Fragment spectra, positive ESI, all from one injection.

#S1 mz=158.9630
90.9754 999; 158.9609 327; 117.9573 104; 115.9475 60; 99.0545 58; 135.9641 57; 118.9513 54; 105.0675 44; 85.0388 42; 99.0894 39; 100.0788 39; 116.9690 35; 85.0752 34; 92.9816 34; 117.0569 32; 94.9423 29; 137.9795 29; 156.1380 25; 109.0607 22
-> Reads as inorganic or metal-containing ion. Confidence 0.80. Retention time: 812 s.

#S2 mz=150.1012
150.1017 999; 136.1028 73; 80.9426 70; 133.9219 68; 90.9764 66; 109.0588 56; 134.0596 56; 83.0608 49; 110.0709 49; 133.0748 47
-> Tentative composition C8H12N3+. This scan alone may not settle the call. Retention time: 822 s.

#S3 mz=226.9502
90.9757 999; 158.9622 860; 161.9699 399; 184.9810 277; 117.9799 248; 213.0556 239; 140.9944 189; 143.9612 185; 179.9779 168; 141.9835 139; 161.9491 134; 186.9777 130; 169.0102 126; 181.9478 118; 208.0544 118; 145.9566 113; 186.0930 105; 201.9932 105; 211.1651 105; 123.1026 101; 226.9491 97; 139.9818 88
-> Reads as inorganic or metal-containing ion. Confidence 0.80. Retention time: 828 s.

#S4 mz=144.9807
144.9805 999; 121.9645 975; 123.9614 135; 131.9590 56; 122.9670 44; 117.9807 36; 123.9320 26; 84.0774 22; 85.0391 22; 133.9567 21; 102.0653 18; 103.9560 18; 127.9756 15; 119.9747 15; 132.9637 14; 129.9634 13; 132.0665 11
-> Reads as inorganic or metal-containing ion. Confidence 0.80. Retention time: 839 s.

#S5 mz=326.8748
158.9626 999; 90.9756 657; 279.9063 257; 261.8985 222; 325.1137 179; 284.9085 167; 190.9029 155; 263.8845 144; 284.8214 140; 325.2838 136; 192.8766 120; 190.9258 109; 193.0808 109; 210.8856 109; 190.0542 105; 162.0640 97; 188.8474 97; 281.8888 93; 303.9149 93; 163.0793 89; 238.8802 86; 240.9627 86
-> Reads as inorganic or metal-containing ion. This scan alone may not settle the call. Confidence 0.72. Retention time: 841 s.

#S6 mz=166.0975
166.0964 999 <C8H12N3O+ (precursor)>; 124.0861 231 <C6H10N3+ (loss of C2H2O)>; 148.0855 124 <C8H10N3+ (loss of H2O)>; 80.9466 92; 83.0639 79; 125.0818 73; 81.0441 66 <C4H5N2+ (loss of C4H7NO)>; 84.0426 62 <C4H6NO+ (loss of C4H6N2)>; 85.0332 60; 96.9221 53; 109.0766 53 <C6H9N2+ (loss of C2H3NO)>; 123.0898 51 <C7H11N2+ (loss of HNCO)>; 124.0560 51; 150.0877 51; 125.0618 47; 138.9942 47; 122.0645 41; 125.1064 41; 126.0607 41; 107.9512 39; 149.0705 32 <C8H9N2O+ (loss of NH3)>
-> Likely formula C8H11N3O ([M+H]+, ion C8H12N3O+). Confidence 0.81. Retention time: 842 s.
Chance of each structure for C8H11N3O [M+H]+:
4-amino-3-(1H-imidazol-5-yl)pent-3-en-2-one, CC(=O)C(=C(C)N)c1cnc[nH]1, p=0.09
CC(=O)Nc1cc(C)cc(N)n1 (in silico), p=0.07
CC(=O)Nc1ccc(C)c(N)n1 (in silico), p=0.03
none of these, p=0.81

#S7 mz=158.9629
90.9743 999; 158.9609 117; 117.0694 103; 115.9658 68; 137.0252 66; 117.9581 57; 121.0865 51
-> Probably not a sample metabolite as such: salt cluster ion, C2H2O4Na3+. This scan alone may not settle the call. Confidence 0.87. Retention time: 846 s.

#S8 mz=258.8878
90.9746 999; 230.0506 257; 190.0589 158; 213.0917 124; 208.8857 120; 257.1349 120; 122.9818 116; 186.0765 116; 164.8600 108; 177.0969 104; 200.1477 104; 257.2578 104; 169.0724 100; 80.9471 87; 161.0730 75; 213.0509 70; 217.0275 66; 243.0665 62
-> Probably not a sample metabolite as such: salt cluster ion, CH5O4Cl2Na3K+. This scan alone may not settle the call. Confidence 0.94. Retention time: 852 s.

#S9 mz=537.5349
282.2787 999 <C18H36NO+>; 537.5367 605 <C34H69N2O2+ (precursor)>; 299.3065 239 <C18H39N2O+>; 283.2808 201; 281.2959 189 <C18H37N2+>; 300.3085 62; 489.8058 19; 310.3098 14; 82.9470 12; 352.7956 10
-> [M+H]+ of C34H68N2O2; a weak lead is N-[2-(hexadecanoylamino)ethyl]hexadecanamide, CCCCCCCCCCCCCCCC(=O)NCCNC(=O)CCCCCCCCCCCCCCC or something close to it. Likely class: Fatty Acyls. Confidence 0.68. Retention time: 853 s.
Chance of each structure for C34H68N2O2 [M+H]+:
N-[2-(hexadecanoylamino)ethyl]hexadecanamide, CCCCCCCCCCCCCCCC(=O)NCCNC(=O)CCCCCCCCCCCCCCC, p=0.68
none of these, p=0.32

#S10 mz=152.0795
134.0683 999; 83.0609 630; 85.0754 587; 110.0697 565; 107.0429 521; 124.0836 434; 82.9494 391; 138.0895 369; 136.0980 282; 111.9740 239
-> Tentative formulas, best first: C5H11N3NaO+ (57% of fragment height). Precursor loses H2O to 134.0683, CO to 124.0836. Fragments with one fitting formula: 85.0754 C4H9N2+, 83.0609 C4H7N2+. Retention time: 859 s.

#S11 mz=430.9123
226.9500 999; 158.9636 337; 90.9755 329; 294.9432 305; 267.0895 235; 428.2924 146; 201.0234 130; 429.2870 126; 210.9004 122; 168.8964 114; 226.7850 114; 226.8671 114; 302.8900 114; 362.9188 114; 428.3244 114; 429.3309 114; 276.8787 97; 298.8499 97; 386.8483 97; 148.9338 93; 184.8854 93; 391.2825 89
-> Reads as inorganic or metal-containing ion. This scan alone may not settle the call. Confidence 0.78. Retention time: 869 s.

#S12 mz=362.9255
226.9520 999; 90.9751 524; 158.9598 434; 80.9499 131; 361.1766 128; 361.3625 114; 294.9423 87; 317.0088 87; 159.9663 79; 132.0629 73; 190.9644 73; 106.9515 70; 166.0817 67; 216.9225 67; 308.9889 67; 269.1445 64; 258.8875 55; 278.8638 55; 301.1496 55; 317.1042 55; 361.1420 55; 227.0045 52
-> Reads as inorganic or metal-containing ion. Confidence 0.80. Retention time: 873 s.

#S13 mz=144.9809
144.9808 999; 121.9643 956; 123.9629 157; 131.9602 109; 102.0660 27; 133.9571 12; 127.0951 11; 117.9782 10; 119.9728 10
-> Reads as inorganic or metal-containing ion. Confidence 0.80. Retention time: 873 s.

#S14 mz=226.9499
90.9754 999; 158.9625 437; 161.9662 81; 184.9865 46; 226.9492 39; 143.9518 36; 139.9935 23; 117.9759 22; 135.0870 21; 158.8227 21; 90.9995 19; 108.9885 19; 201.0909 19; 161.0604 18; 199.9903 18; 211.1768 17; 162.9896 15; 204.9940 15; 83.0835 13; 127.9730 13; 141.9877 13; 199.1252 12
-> Probably not a sample metabolite as such: salt cluster ion, C3HO4F3Na3+. This scan alone may not settle the call. Confidence 0.95. Retention time: 874 s.

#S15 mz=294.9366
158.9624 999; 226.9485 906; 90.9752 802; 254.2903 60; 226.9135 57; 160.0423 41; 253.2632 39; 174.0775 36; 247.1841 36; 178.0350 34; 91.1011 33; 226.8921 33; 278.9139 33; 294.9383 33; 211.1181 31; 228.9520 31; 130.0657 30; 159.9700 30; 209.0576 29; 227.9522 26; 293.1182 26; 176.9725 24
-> Reads as inorganic or metal-containing ion. Confidence 0.80. Retention time: 876 s.

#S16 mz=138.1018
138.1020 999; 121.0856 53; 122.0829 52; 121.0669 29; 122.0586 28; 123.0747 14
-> Tentative composition C7H12N3+. Retention time: 877 s.

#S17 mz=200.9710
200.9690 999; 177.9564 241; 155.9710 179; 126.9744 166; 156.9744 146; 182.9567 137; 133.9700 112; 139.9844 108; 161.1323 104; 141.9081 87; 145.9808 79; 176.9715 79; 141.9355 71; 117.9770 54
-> Reads as inorganic or metal-containing ion. This scan alone may not settle the call. Confidence 0.78. Retention time: 879 s.

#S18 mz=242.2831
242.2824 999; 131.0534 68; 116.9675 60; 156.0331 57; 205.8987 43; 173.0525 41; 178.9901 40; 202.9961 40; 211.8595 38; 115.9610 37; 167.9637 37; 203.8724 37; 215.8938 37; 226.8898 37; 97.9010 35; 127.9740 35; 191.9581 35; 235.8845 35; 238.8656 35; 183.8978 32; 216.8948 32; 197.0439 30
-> Tentative composition C16H36N+. This scan alone may not settle the call. Retention time: 879 s.

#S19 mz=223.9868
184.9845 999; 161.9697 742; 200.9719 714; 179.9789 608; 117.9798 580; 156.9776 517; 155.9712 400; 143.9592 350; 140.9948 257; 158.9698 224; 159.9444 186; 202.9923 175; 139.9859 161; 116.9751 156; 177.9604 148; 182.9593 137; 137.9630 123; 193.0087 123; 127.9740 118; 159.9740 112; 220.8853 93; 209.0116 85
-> Reads as inorganic or metal-containing ion. Confidence 0.80. Retention time: 879 s.

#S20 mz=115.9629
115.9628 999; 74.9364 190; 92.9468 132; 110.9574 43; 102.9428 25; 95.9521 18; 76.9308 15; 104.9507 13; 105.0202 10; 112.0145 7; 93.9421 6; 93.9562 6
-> Reads as inorganic or metal-containing ion. Confidence 0.80. Retention time: 880 s.

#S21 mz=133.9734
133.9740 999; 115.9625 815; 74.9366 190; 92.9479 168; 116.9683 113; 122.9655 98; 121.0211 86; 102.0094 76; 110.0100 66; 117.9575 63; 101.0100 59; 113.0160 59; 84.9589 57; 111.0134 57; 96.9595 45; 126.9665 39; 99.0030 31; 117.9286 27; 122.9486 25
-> Reads as inorganic or metal-containing ion. Confidence 0.80. Retention time: 880 s.

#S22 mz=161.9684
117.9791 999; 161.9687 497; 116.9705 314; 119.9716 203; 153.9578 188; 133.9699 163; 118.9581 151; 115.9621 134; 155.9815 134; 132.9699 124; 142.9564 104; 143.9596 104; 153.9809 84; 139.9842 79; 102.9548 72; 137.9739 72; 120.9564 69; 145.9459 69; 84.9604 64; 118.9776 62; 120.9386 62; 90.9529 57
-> Reads as inorganic or metal-containing ion. This scan alone may not settle the call. Confidence 0.76. Retention time: 880 s.

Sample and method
Organism: Citrus sinensis
Mass spectrometer: maXis 4G
Preparation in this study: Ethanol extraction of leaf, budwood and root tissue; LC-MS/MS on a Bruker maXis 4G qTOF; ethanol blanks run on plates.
Setting: orchard grove
Material: Budwood
Genotype: rootstock Swingle
Disease rating: 3
Strain: Valencia scion
Extract: ethanol
Title: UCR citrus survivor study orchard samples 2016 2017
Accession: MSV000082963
